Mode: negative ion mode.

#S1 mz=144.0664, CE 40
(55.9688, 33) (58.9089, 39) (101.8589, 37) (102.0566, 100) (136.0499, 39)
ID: C6H10NO3-; most likely C6H11NO3 as [M-H]-. No structure assigned. Much of the strong signal is not assigned to this ion. The spectrum may be mixed. It comes off at 19.5 min.

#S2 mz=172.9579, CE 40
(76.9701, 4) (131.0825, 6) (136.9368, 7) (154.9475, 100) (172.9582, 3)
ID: Reads as inorganic or metal-containing ion. A better scan would help confirm this. It comes off at 19.6 min.

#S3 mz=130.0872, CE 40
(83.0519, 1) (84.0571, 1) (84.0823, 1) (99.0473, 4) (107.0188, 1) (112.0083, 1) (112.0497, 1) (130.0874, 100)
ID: Composition C6H12NO2-; not identified further. It comes off at 19.7 min.

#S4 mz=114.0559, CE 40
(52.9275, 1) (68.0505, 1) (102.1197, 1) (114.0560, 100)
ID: Composition C5H8NO2-; not identified further. It comes off at 19.7 min.

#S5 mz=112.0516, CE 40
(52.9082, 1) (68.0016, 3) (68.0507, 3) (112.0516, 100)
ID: C4H6N3O-; most likely C4H7N3O as [M-H]-. No structure assigned. It comes off at 19.8 min.

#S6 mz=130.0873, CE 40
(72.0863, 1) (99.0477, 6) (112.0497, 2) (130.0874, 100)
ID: Ion formula probably C6H12NO2-. It comes off at 19.9 min.

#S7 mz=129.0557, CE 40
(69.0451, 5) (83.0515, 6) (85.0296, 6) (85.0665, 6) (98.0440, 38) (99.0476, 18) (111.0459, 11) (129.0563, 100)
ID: Precursor loses H2O to 111.0459, CO2 to 85.0665. Small ions: 85.0296 C4H5O2-. No confident formula. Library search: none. It comes off at 20.0 min.

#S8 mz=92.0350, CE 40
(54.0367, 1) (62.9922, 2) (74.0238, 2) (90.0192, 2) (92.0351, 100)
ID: Ion formula probably C2H6NO3-. This ion alone may not settle the call. It comes off at 20.1 min.

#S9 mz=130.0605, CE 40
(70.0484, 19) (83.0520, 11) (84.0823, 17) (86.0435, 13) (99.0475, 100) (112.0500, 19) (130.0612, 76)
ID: No confident formula. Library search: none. The spectrum may be mixed. It comes off at 20.1 min.

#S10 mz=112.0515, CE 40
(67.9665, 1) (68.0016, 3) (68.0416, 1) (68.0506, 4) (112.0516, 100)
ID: C4H6N3O-; most likely C4H7N3O as [M-H]-. No structure assigned. It comes off at 20.2 min.

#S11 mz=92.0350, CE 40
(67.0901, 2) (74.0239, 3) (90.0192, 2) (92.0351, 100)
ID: Ion formula probably C2H6NO3-. It comes off at 20.3 min.

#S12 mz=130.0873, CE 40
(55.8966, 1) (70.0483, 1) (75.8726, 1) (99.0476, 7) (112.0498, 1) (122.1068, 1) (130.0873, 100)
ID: Composition C6H12NO2-; not identified further. It comes off at 20.3 min.

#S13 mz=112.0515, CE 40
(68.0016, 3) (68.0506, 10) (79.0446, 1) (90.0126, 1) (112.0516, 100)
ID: C4H6N3O-; most likely C4H7N3O as [M-H]-. No structure assigned. It comes off at 20.4 min.

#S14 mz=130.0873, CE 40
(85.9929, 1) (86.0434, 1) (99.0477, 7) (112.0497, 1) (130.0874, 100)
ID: Ion formula probably C6H12NO2-. It comes off at 20.5 min.

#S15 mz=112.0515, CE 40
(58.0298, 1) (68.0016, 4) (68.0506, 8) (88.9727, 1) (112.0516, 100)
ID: C4H6N3O-; most likely C4H7N3O as [M-H]-. No structure assigned. It comes off at 20.6 min.

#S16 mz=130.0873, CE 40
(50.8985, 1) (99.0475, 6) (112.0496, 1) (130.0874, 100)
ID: Composition C6H12NO2-; not identified further. It comes off at 20.7 min.

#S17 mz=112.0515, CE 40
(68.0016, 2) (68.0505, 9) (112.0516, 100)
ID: C4H6N3O-; most likely C4H7N3O as [M-H]-. No structure assigned. It comes off at 20.8 min.

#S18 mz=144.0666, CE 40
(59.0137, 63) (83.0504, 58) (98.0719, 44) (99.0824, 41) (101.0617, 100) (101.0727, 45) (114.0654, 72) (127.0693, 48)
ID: Ion formula probably C6H10NO3-. Much of the strong signal is not assigned to this ion. The spectrum may be mixed. It comes off at 20.9 min.

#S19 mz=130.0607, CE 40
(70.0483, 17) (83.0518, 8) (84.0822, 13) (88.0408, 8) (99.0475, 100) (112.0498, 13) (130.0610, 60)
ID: Small ions: 88.0408 C3H6NO2-. No confident formula. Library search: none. The spectrum may be mixed. It comes off at 20.9 min.

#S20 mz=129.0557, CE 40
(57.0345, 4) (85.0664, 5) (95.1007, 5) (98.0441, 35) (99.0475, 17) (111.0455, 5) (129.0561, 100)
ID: Precursor loses H2O to 111.0455, CO2 to 85.0664. Small ions: 111.0455 C6H7O2-, 85.0664 C5H9O-, 57.0345 C3H5O-. No confident formula. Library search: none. It comes off at 21.0 min.

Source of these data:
Species: Mus musculus
Acquired on: Thermo Q Exactive Orbitrap
Genotype: wild type
Material: embryonic stem cell derived eye organoids
Strain: Rx-GFP knock-in EB5 embryonic stem cell line
Extract: 80% methanol
Treatment: none (no isotopic labeling)
Sample metadata: chromatography: HILIC; XBridge BEH Amide (100 x 3.0mm, 3.5um)
Project: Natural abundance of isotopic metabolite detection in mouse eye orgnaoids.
